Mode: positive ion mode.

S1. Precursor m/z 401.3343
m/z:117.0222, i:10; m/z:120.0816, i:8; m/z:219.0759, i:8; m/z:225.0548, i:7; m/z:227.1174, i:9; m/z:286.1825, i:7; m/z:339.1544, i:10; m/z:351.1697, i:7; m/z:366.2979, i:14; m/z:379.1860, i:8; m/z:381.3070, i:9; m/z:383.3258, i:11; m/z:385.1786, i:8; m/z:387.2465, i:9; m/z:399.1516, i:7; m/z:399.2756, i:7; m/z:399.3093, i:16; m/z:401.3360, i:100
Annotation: Best ion formula, uncertain: C22H45N2O4+. A better scan would help confirm this. It comes off at 4.6 min.

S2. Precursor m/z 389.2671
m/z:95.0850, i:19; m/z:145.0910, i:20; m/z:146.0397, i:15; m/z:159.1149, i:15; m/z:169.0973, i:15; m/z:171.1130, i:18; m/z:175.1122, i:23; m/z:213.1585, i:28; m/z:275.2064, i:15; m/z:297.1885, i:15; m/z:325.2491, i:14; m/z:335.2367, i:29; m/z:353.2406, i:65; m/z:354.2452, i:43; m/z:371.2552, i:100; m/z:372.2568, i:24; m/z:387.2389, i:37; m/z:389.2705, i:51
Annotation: Neutral losses: H2O to 371.2552, CH2O2 + H2O to 325.2491. Low-mass fragments fit 159.1149 C12H15+, 95.0850 C7H11+. It comes off at 4.3 min.

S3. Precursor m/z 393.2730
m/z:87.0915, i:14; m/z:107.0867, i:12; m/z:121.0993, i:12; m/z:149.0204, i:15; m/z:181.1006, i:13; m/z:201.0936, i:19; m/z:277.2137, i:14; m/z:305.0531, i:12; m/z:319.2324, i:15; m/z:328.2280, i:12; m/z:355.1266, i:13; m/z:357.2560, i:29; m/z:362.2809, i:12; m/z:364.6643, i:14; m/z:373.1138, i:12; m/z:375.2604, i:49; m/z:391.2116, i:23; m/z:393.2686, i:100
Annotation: Best ion formula, uncertain: C22H37N2O4+. It comes off at 4.5 min.

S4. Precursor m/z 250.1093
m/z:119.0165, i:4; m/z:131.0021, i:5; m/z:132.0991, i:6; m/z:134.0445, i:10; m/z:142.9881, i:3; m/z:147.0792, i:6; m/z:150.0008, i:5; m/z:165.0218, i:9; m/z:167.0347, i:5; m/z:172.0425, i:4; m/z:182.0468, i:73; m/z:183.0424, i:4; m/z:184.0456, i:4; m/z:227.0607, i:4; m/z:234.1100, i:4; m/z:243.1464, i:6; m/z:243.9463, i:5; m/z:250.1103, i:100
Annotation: Tentatively N-(3-methylbut-2-enyl)-2-methylsulfanyl-7H-purin-6-amine, CSc1nc(NCC=C(C)C)c2[nH]cnc2n1 (C11H15N5S, [M+H]+). A better scan would help confirm this. Estimated probability 0.53. It comes off at 4.5 min.
Annotated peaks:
m/z 250.1103 C11H16N5S+ precursor
m/z 182.0468 C6H8N5S+ (C5H8 lost)
m/z 165.0218 C6H5N4S+ (C5H11N lost)
m/z 134.0445 C5H4N5+ (C6H12S lost)
Possible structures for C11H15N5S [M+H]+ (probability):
N-(3-methylbut-2-enyl)-2-methylsulfanyl-7H-purin-6-amine, CSc1nc(NCC=C(C)C)c2[nH]cnc2n1, p=53%
something else, p=47%

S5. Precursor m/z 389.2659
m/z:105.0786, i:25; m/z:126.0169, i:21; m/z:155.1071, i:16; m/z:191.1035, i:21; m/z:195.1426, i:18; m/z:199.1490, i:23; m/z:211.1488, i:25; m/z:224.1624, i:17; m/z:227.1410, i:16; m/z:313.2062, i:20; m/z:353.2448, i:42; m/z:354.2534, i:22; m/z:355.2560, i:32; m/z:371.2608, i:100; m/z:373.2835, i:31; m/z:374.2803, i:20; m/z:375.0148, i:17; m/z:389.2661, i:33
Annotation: Best ion formula, uncertain: C24H37O4+. Some main peaks are unassigned, so the spectrum may be mixed. It comes off at 4.8 min.

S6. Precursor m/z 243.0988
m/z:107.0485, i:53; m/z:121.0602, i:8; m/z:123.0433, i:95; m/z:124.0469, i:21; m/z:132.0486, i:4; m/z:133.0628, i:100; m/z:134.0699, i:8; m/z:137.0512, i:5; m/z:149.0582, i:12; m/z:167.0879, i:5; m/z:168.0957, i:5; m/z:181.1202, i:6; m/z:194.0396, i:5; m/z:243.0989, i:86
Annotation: Likely formula C15H14O3 ([M+H]+, ion C15H15O3+). A better scan would help confirm this. Estimated probability 0.72. It comes off at 4.4 min.
Annotated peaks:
m/z 243.0989 C15H15O3+ precursor
m/z 149.0582 C9H9O2+ (C6H6O lost)
m/z 133.0628 C9H9O+ (C6H6O2 lost)
m/z 123.0433 C7H7O2+ (C8H8O lost)
m/z 107.0485 C7H7O+ (C8H8O2 lost)
Possible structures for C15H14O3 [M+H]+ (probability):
Equol, Oc1ccc(C2COc3cc(O)ccc3C2)cc1, p=22%
3-(3-hydroxyphenyl)-3,4-dihydro-2H-1-benzopyran-7-ol, Oc1cccc(C2COc3cc(O)ccc3C2)c1, p=11%
4-(4-hydroxyphenyl)-3,4-dihydro-2H-chromen-7-ol, Oc1ccc(C2CCOc3cc(O)ccc32)cc1, p=4%
something else, p=63%

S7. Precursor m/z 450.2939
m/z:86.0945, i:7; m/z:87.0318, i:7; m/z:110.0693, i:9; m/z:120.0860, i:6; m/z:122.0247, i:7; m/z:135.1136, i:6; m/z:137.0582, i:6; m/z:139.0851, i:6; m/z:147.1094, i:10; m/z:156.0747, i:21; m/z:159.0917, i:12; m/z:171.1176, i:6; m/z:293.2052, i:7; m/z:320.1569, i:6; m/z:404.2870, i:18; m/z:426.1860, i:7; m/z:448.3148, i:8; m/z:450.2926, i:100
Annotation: Best ion formula, uncertain: C24H40N3O5+. It comes off at 4.2 min.

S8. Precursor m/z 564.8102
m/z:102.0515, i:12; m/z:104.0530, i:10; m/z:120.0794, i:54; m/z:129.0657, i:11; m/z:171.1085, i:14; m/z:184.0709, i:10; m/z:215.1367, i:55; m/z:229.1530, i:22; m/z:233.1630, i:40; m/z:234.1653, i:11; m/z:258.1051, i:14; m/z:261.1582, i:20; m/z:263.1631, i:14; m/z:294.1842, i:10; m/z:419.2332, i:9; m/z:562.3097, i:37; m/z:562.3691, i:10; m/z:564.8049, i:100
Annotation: Low-mass fragments fit 120.0794 C8H10N+. Often a marker: 120.0794 (phenylalanine immonium); isomers are possible. It comes off at 4.2 min.

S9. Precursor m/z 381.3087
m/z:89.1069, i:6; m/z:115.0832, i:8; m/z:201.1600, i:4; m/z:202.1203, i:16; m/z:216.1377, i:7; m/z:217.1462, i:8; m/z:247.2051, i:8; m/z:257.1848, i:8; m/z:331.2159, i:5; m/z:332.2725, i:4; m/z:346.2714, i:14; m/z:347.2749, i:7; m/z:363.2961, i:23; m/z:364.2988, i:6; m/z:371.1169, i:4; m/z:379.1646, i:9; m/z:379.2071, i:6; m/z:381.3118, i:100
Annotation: Neutral losses: H2O to 363.2961, H2O + NH3 to 346.2714. Tentative formulas, best first: C22H41N2O3+ 0.84. Top candidate: [M+H]+ of C22H40N2O3. If C22H41N2O3+: fragment formulas: 363.2961 C22H39N2O2+, 346.2714 C22H36NO2+, 257.1848 C13H25N2O3+, 247.2051 C17H27O+, 202.1203 C13H16NO+, 89.1069 C4H13N2+. It comes off at 4.5 min.

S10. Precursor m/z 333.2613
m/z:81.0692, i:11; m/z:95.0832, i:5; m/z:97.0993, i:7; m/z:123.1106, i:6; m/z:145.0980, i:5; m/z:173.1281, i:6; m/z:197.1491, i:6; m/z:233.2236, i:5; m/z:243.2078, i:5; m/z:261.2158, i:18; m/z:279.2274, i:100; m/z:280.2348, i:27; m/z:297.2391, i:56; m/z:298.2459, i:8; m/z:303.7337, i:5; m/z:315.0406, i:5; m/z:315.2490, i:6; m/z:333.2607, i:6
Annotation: Best ion formula, uncertain: C18H37O5+. A better scan would help confirm this. It comes off at 4.8 min.

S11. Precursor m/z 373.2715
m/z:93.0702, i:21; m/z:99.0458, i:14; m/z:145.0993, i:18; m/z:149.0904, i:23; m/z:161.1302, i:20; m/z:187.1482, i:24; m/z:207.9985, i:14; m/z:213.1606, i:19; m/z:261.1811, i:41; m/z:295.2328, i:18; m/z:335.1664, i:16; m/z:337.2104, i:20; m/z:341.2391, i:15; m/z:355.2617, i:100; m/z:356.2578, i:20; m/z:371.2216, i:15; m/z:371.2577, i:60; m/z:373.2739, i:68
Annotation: Low-mass fragments fit 149.0904 C5H13N2O3+, 145.0993 C11H13+, 93.0702 C7H9+. It comes off at 4.7 min.

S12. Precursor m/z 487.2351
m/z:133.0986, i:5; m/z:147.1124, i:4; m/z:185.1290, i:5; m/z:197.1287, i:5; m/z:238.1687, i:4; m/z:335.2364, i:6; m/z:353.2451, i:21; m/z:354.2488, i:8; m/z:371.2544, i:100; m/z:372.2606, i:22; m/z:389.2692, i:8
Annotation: Best ion formula, uncertain: C24H39O8S+. A better scan would help confirm this. Some main peaks are unassigned, so the spectrum may be mixed. It comes off at 4.7 min.

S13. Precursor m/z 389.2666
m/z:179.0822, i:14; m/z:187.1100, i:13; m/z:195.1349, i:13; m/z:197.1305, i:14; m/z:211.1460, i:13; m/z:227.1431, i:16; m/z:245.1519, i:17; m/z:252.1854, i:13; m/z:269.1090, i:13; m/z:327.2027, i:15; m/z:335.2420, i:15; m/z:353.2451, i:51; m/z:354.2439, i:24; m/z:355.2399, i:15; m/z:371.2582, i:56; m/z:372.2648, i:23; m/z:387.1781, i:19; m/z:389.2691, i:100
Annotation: Neutral losses: 2 H2O to 353.2451. It comes off at 4.8 min.

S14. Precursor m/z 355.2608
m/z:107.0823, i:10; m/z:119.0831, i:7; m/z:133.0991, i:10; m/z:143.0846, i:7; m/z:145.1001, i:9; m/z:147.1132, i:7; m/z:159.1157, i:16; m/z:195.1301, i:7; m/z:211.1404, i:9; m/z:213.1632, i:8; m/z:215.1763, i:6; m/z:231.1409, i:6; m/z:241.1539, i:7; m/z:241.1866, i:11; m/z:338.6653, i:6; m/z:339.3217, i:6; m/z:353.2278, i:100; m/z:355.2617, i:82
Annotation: Best ion formula, uncertain: C24H35O2+. May be an in-source fragment. It comes off at 4.9 min.

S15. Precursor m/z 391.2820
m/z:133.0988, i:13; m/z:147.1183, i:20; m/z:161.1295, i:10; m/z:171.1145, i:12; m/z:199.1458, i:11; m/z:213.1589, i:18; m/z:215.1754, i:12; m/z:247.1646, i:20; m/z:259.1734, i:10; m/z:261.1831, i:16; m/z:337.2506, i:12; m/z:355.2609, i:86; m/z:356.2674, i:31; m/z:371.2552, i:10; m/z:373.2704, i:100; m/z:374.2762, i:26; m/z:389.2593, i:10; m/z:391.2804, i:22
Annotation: Tentatively cholic acid, CC(CCC(=O)O)C1CCC2C3C(O)CC4CC(O)CCC4(C)C3CC(O)C12C or a related isomer (C24H40O5, [M+H-H2O]+). Estimated probability 0.57. It comes off at 4.9 min.
Annotated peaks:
m/z 391.2804 C24H39O4+ precursor
m/z 373.2704 C24H37O3+ (H2O lost)
m/z 356.2674 C24H36O2+•
m/z 355.2609 C24H35O2+ (2 H2O lost)
m/z 337.2506 C24H33O+ (3 H2O lost)
m/z 261.1831 C17H25O2+ (C7H14O2 lost)
m/z 199.1458 C15H19+ (C9H20O4 lost)
m/z 171.1145 C13H15+
Possible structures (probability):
3beta-Hydroxy-11-oxo-5beta-cholan-24-oic Acid, CC(CCC(=O)O)C1CCC2C3CCC4CC(O)CCC4(C)C3C(=O)CC12C as [M+H]+, p=6%
cholic acid, CC(CCC(=O)O)C1CCC2C3C(O)CC4CC(O)CCC4(C)C3CC(O)C12C as [M+H-H2O]+, p=4%
3a,7k-chenodeoxy-cholic-acid, CC(CCC(=O)O)C1CCC2C3C(=O)CC4CC(O)CCC4(C)C3CCC12C as [M+H]+, p=4%
something else, p=86%

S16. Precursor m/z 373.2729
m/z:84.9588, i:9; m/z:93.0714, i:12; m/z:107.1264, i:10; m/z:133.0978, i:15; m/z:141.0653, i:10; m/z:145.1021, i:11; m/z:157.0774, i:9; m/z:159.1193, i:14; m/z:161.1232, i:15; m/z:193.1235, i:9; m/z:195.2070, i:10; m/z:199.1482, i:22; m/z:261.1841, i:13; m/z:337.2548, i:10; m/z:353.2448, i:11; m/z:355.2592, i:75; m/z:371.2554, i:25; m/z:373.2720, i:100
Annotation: The ion is C24H37O3+. It comes off at 4.7 min.

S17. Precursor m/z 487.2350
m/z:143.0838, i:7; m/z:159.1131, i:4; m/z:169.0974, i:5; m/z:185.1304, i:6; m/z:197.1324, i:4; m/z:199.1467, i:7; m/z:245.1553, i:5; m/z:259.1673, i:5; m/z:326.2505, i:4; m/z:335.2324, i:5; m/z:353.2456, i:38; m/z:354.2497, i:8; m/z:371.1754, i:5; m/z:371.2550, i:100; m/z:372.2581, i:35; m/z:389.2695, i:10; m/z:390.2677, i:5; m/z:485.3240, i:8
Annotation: Best ion formula, uncertain: C24H39O8S+. A better scan would help confirm this. Some main peaks are unassigned, so the spectrum may be mixed. It comes off at 4.7 min.

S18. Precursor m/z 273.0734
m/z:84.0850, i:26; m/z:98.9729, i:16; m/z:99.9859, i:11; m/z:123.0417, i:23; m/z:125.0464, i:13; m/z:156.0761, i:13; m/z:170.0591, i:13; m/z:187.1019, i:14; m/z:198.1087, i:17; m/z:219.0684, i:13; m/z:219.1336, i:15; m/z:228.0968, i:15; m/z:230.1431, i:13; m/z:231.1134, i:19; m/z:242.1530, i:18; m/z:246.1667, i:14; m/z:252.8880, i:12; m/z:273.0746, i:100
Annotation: The ion is C15H13O5+. A better scan would help confirm this. Some main peaks are unassigned, so the spectrum may be mixed. It comes off at 4.2 min.

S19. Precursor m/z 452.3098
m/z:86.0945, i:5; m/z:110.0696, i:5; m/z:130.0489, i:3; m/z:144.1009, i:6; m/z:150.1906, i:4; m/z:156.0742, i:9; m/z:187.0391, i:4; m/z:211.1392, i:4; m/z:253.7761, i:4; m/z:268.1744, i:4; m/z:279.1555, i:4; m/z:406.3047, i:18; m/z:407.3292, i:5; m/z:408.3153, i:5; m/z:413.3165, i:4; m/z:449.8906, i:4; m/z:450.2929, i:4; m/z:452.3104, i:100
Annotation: Best ion formula, uncertain: C24H42N3O5+. A better scan would help confirm this. It comes off at 4.3 min.

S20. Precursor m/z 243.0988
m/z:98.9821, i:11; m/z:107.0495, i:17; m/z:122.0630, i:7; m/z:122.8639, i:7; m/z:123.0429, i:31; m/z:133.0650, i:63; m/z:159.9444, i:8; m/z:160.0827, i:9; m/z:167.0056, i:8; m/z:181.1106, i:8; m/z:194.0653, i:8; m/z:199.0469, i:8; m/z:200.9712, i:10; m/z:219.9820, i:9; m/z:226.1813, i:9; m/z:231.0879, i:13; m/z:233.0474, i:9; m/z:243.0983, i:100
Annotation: Best ion formula, uncertain: C15H15O3+. It comes off at 4.4 min.

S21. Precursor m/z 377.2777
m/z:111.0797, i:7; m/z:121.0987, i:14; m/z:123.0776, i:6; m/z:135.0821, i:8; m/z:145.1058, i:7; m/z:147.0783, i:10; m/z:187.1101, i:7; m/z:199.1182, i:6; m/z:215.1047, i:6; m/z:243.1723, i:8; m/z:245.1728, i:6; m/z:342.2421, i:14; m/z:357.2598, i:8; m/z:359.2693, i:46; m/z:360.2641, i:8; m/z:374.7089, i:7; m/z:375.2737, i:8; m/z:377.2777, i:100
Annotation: Best ion formula, uncertain: C22H37N2O3+. It comes off at 4.7 min.

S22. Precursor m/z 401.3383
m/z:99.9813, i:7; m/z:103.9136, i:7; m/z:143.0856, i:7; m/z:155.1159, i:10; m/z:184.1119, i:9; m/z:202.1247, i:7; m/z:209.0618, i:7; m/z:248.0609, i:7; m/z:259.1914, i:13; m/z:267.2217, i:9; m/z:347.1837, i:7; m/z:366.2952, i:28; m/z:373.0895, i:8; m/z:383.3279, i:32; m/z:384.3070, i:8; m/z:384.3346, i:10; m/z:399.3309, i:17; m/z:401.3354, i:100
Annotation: Best ion formula, uncertain: C27H45O2+. It comes off at 4.6 min.

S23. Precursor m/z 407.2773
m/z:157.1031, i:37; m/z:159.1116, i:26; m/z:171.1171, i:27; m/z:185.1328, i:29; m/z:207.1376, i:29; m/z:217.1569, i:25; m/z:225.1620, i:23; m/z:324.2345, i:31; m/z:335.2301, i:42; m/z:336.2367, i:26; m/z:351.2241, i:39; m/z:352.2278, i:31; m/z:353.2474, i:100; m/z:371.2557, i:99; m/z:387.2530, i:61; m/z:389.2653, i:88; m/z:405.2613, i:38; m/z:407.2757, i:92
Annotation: The ion is C24H39O5+. It comes off at 4.8 min.

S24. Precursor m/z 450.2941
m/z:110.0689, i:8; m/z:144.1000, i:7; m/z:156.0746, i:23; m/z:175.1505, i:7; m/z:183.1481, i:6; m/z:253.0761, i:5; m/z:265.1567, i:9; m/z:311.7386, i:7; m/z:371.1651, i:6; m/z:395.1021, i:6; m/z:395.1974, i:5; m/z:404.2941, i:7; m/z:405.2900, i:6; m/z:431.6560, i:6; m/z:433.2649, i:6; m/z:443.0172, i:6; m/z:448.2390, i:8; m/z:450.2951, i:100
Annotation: Best ion formula, uncertain: C24H40N3O5+. It comes off at 4.2 min.

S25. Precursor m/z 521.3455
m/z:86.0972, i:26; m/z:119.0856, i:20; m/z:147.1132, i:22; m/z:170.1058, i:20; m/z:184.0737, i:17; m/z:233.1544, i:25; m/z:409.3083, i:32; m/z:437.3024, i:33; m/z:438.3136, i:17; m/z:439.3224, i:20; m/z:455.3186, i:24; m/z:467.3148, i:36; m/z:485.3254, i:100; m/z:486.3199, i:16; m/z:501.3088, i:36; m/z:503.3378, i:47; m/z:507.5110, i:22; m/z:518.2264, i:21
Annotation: Neutral losses: 2 H2O to 485.3254, 3 H2O to 467.3148. Low-mass fragments fit 119.0856 C9H11+. It comes off at 4.7 min.

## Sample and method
Sample origin: Mus musculus
Mass spectrometer: maXis
Sample metadata: time: 11 months; extract: ethanol-water (9:1); genotype: wild type; treatment: normal chow diet; antibiotics: none; strain: C57Bl/6; material: feces; method: reverse phase C18, ESI positive, maXis Impact HD; health: NASH,lean, adenomas
Data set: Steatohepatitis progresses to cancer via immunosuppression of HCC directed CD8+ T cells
